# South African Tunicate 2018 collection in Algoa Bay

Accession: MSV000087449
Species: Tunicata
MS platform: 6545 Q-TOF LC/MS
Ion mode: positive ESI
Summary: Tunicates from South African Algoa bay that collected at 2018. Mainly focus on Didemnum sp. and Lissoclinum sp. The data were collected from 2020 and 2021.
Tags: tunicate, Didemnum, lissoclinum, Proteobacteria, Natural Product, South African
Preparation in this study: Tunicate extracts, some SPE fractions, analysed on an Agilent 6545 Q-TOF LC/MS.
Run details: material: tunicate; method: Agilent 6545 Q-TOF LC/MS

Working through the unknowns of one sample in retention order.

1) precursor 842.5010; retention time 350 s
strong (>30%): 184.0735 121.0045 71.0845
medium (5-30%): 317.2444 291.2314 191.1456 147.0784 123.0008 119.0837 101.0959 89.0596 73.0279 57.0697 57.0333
By mass alone: 89.0596 C4H9O2+, 73.0279 C3H5O2+, 57.0697 C4H9+, 57.0333 C3H5O+. Formula: undetermined. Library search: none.

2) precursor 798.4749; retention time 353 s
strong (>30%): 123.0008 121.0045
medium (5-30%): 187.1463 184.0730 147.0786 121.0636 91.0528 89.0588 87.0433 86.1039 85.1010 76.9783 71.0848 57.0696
By mass alone: 89.0588 C4H9O2+, 87.0433 C4H7O2+, 85.1010 C6H13+, 71.0848 C5H11+, 57.0696 C4H9+. Formula: undetermined. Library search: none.

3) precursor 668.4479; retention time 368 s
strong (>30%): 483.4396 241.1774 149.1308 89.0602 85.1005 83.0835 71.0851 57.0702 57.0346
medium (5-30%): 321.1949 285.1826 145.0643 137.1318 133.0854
Ion formula probably C33H67NO10P+. This scan alone may not settle the call. (p = 0.79).
Annotated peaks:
  483.4396 C30H59O4+
  321.1949 C18H27NO4+•
  285.1826 C12H30O5P+
  145.0643 C10H9O+
  137.1318 C10H17+
  133.0854 C6H13O3+
  89.0602 C4H9O2+
  85.1005 C6H13+
  71.0851 C5H11+
  57.0702 C4H9+

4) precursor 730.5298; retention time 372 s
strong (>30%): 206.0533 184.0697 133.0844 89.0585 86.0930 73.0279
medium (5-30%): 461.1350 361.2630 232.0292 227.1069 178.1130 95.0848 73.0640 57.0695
By mass alone: 95.0848 C7H11+, 73.0279 C3H5O2+, 57.0695 C4H9+. Formula: undetermined. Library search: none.

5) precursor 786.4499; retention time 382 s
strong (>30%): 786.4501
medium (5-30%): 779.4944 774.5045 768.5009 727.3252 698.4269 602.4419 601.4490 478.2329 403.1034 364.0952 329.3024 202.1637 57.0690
Ion formula probably C38H70NNaO12P+. This ion alone may not settle the call.

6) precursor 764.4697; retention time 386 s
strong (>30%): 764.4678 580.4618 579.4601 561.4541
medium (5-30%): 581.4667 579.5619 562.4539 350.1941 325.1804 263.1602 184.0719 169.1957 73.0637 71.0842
A weak lead: PS 32:2;O2, C38H70NO12P, [M+H]+. (p = 0.62).
Annotated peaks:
  764.4678 C38H71NO12P+ precursor
  580.4618 C35H65O4P+•
  579.4601 C35H63O6+
  561.4541 C35H61O5+
  325.1804 C21H25O3+
  169.1957 C12H25+

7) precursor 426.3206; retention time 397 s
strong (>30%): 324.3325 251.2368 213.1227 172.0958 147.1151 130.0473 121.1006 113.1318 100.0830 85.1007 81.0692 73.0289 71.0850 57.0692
Ion formula probably C24H44NO5+. This scan alone may not settle the call. (p = 0.72).
Annotated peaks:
  251.2368 C17H31O+
  172.0958 C8H14NO3+
  121.1006 C9H13+
  113.1318 C8H17+
  85.1007 C6H13+
  81.0692 C6H9+
  73.0289 C3H5O2+
  71.0850 C5H11+
  57.0692 C4H9+

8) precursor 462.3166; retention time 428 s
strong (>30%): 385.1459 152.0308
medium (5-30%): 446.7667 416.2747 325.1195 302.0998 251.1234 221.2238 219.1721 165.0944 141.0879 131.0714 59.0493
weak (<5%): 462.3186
Losses from the precursor: C2H6O to 416.2747. By mass alone: 59.0493 C3H7O+. Formula: undetermined. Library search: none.

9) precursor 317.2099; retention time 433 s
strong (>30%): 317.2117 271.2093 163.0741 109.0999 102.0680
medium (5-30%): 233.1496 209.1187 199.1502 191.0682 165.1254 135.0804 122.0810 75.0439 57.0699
By mass alone: 75.0439 C3H7O2+, 57.0699 C4H9+. Formula: undetermined. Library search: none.

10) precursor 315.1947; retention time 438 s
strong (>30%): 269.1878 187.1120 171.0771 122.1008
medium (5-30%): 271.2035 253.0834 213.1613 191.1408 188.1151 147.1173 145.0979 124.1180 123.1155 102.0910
Ion formula probably C20H27O3+. Much of the strong signal is not assigned to this ion.

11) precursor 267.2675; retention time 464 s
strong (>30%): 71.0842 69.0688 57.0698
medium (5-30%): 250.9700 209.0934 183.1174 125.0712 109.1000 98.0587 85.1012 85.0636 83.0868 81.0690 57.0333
The ion is C18H35O+.

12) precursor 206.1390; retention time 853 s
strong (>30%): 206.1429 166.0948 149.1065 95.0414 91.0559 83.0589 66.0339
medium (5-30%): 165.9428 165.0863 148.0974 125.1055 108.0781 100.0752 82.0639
By mass alone: 149.1065 C9H13N2+, 148.0974 C6H14NO3+. Formula: undetermined. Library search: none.

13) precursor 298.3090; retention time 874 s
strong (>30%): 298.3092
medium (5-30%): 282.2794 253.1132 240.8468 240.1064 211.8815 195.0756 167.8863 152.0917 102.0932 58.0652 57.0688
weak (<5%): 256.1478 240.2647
The ion is C19H40NO+. This scan alone may not settle the call.
